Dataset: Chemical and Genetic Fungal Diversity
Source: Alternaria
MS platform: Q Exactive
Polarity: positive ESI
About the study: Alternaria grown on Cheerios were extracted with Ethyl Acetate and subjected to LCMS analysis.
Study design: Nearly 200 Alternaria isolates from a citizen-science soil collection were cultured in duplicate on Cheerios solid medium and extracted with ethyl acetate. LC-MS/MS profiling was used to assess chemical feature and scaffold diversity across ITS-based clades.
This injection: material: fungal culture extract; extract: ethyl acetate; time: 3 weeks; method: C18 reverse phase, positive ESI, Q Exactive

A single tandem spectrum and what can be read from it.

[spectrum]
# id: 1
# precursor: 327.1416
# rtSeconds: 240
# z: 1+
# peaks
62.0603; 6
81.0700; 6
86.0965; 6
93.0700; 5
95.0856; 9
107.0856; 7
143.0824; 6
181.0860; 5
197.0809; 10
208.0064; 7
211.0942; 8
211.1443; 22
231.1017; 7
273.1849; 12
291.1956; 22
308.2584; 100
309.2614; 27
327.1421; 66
Tentative composition C14H24NaO7+. This ion alone may not settle the call. Much of the strong signal is not assigned to this ion.
